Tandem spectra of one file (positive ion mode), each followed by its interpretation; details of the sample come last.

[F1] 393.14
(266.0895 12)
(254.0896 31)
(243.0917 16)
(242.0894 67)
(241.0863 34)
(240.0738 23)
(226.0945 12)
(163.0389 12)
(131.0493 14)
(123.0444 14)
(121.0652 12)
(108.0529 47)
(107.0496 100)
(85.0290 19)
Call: By mass alone: 123.0444 C7H7O2+, 121.0652 C8H9O+, 107.0496 C7H7O+, 85.0290 C4H5O2+. No confident formula. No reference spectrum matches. Elutes at 1.6 min.

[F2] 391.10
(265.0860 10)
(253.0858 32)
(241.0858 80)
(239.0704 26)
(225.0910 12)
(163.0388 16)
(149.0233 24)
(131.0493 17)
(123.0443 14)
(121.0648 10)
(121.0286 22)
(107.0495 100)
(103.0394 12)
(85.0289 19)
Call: Likely calcium adduct ion: CaC17H23N2O4S+. (p = 0.51). Elutes at 1.7 min.

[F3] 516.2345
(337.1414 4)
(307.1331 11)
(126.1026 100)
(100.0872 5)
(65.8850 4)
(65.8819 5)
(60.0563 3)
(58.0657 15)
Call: By mass alone: 126.1026 C6H12N3+, 58.0657 C3H8N+. No confident formula. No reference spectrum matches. Elutes at 1.7 min.

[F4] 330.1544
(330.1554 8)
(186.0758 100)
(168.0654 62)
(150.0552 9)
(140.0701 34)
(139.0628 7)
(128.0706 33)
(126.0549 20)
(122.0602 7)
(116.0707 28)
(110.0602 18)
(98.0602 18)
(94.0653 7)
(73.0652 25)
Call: By mass alone: 122.0602 C7H8NO+, 116.0707 C5H10NO2+, 110.0602 C6H8NO+, 98.0602 C5H8NO+, 94.0653 C6H8N+, 73.0652 C4H9O+. No confident formula. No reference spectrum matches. Elutes at 1.8 min.

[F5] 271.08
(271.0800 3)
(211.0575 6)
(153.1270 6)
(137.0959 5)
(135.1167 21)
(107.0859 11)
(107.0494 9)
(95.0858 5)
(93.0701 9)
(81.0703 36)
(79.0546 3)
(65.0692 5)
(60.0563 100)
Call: By mass alone: 107.0859 C8H11+, 107.0494 C7H7O+, 95.0858 C7H11+, 93.0701 C7H9+, 81.0703 C6H9+. No confident formula. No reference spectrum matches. Elutes at 1.8 min.

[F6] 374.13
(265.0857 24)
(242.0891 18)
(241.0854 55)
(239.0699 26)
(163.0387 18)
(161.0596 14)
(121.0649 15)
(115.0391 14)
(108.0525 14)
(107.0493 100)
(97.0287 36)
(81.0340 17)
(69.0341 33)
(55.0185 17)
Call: By mass alone: 121.0649 C8H9O+, 115.0391 C5H7O3+, 107.0493 C7H7O+, 97.0287 C5H5O2+, 81.0340 C5H5O+, 69.0341 C4H5O+, 55.0185 C3H3O+. No confident formula. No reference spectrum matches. Elutes at 1.8 min.

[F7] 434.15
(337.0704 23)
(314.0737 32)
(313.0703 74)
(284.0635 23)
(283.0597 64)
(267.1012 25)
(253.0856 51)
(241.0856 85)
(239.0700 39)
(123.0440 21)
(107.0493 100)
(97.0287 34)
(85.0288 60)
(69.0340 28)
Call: Best ion formula, uncertain: C22H25O9+. What was isolated is the M+1 isotope of that ion. (p = 0.81). Elutes at 1.9 min.

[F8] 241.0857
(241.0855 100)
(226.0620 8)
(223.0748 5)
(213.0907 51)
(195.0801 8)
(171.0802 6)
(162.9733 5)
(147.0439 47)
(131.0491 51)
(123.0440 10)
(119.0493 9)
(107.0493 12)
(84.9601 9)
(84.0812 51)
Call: By mass alone: 107.0493 C7H7O+, 84.0812 C5H10N+. Commonly read as 84.0812 (lysine or pipecolate immonium), though other structures fit. No confident formula. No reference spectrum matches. Elutes at 1.9 min.

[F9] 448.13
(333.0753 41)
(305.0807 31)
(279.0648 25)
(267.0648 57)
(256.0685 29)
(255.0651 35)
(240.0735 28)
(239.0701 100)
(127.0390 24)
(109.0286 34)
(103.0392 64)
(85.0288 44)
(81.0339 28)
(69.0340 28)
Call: Best ion formula, uncertain: C22H23O10+. What was isolated is the M+1 isotope of that ion. (p = 0.66). Elutes at 2.0 min.

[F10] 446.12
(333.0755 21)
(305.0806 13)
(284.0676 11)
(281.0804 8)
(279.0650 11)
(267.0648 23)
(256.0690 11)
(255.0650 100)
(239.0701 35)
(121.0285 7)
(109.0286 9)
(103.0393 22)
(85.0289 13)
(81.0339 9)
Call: By mass alone: 109.0286 C6H5O2+, 103.0393 C4H7O3+, 85.0289 C4H5O2+, 81.0339 C5H5O+. No confident formula. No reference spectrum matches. Elutes at 2.0 min.

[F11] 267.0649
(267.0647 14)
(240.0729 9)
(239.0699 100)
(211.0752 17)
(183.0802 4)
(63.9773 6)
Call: No confident formula. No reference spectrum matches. Elutes at 2.1 min.

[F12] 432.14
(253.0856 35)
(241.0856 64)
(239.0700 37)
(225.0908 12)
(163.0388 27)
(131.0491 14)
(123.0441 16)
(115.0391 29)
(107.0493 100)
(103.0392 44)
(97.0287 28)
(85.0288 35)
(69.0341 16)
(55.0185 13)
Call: Reads as metal adduct ion. (p = 0.56). Elutes at 2.1 min.

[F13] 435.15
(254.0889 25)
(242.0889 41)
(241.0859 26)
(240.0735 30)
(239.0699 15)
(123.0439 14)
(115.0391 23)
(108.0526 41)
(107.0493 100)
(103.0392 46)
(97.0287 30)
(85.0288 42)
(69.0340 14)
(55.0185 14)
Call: By mass alone: 115.0391 C5H7O3+, 107.0493 C7H7O+, 103.0392 C4H7O3+, 97.0287 C5H5O2+, 85.0288 C4H5O2+, 69.0340 C4H5O+, 55.0185 C3H3O+. No confident formula. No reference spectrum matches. Elutes at 2.1 min.

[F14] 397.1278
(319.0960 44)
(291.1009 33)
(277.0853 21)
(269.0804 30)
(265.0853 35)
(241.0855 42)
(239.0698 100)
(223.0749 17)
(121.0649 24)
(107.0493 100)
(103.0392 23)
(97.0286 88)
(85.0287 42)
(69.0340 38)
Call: By mass alone: 107.0493 C7H7O+, 103.0392 C4H7O3+, 97.0286 C5H5O2+, 85.0287 C4H5O2+, 69.0340 C4H5O+. No confident formula. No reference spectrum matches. Elutes at 2.1 min.

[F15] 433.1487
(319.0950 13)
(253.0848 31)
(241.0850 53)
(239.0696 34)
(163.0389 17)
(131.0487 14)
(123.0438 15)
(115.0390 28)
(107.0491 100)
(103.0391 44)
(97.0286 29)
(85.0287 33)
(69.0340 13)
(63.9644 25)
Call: By mass alone: 115.0390 C5H7O3+, 103.0391 C4H7O3+, 97.0286 C5H5O2+, 85.0287 C4H5O2+, 69.0340 C4H5O+. No confident formula. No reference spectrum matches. Elutes at 2.2 min.

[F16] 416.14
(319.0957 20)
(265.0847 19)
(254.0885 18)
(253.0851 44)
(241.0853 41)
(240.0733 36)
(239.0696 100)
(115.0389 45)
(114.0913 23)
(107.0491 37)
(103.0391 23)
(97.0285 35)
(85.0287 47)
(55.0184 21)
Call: Best ion formula, uncertain: C22H23O8+. What was isolated is the M+1 isotope of that ion. (p = 0.53). Elutes at 2.2 min.

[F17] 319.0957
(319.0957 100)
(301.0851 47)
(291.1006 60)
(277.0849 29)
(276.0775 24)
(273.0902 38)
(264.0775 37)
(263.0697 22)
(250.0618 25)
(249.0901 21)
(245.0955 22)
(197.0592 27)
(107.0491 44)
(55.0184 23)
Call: By mass alone: 55.0184 C3H3O+. No confident formula. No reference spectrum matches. Elutes at 2.2 min.

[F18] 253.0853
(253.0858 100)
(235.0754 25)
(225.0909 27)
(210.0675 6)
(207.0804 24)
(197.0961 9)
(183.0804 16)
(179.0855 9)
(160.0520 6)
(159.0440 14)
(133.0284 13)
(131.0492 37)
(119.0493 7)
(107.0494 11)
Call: By mass alone: 107.0494 C7H7O+. No confident formula. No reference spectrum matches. Elutes at 2.2 min.

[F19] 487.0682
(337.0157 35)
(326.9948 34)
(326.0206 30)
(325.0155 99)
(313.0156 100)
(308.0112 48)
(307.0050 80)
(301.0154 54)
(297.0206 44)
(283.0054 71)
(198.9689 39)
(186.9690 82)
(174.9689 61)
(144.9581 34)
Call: No confident formula. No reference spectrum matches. Elutes at 2.2 min.

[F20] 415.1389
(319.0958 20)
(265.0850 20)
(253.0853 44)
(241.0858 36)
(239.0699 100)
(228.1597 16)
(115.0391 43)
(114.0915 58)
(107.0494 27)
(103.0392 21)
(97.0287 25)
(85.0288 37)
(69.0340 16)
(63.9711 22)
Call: By mass alone: 115.0391 C5H7O3+, 114.0915 C6H12NO+, 107.0494 C7H7O+, 103.0392 C4H7O3+, 97.0287 C5H5O2+, 85.0288 C4H5O2+, 69.0340 C4H5O+. No confident formula. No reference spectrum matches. Elutes at 2.2 min.

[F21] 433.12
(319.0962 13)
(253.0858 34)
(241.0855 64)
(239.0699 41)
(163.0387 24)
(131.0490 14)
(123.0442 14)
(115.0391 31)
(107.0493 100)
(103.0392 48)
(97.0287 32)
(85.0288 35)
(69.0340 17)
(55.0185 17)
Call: By mass alone: 123.0442 C7H7O2+, 115.0391 C5H7O3+, 107.0493 C7H7O+, 103.0392 C4H7O3+, 97.0287 C5H5O2+, 85.0288 C4H5O2+, 69.0340 C4H5O+, 55.0185 C3H3O+. No confident formula. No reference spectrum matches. Elutes at 2.2 min.

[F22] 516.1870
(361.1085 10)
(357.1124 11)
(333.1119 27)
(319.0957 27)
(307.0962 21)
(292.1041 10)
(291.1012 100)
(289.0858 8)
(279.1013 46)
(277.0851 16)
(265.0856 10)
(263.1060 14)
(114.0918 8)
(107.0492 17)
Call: By mass alone: 114.0918 C6H12NO+, 107.0492 C7H7O+. No confident formula. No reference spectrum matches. Elutes at 2.4 min.

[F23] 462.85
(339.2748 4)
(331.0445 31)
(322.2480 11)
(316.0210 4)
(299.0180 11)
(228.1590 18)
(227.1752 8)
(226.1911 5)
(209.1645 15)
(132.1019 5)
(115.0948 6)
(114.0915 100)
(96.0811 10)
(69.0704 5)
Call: By mass alone: 114.0915 C6H12NO+, 96.0811 C6H10N+, 69.0704 C5H9+. No confident formula. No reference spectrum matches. Elutes at 2.4 min.

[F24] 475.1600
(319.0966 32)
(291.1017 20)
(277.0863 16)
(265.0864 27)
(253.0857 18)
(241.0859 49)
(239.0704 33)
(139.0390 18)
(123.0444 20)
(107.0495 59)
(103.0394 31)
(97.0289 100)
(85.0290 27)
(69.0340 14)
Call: By mass alone: 123.0444 C7H7O2+, 107.0495 C7H7O+, 103.0394 C4H7O3+, 97.0289 C5H5O2+, 85.0290 C4H5O2+, 69.0340 C4H5O+. No confident formula. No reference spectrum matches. Elutes at 2.4 min.

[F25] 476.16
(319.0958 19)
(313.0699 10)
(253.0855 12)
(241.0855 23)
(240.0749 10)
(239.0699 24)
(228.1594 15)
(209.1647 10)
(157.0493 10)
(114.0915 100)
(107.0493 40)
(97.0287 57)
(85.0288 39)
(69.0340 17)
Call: By mass alone: 114.0915 C6H12NO+, 107.0493 C7H7O+, 97.0287 C5H5O2+, 85.0288 C4H5O2+, 69.0340 C4H5O+. No confident formula. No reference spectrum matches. Elutes at 2.5 min.

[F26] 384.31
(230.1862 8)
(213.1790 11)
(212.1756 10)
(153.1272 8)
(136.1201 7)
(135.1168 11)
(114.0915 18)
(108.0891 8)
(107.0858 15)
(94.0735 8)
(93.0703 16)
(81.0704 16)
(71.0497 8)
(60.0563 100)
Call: By mass alone: 114.0915 C6H12NO+, 107.0858 C8H11+, 93.0703 C7H9+, 81.0704 C6H9+, 71.0497 C4H7O+. No confident formula. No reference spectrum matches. Elutes at 2.6 min.

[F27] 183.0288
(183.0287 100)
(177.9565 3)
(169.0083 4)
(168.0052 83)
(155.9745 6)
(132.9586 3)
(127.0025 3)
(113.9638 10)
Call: No confident formula. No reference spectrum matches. Elutes at 2.7 min.

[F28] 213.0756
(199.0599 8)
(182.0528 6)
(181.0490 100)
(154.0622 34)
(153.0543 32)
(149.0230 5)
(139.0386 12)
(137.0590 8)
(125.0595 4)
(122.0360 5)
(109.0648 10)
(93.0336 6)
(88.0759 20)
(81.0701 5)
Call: By mass alone: 93.0336 C6H5O+, 81.0701 C6H9+. No confident formula. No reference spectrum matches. Elutes at 2.8 min.

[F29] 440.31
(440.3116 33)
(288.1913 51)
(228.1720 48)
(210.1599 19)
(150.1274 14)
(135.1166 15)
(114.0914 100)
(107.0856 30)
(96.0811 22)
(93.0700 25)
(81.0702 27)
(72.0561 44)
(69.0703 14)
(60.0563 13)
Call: By mass alone: 150.1274 C10H16N+, 107.0856 C8H11+, 96.0811 C6H10N+, 93.0700 C7H9+, 81.0702 C6H9+, 69.0703 C5H9+. No confident formula. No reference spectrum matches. Elutes at 2.8 min.

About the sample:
Organism or sample type: Euphorbiaceae
Instrument: Q-Exactive Plus
Preparation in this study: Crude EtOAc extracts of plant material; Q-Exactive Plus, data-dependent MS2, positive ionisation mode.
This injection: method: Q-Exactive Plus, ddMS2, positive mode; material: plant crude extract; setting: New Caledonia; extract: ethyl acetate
Dataset: New Caledonian Euphorbiaceae part1
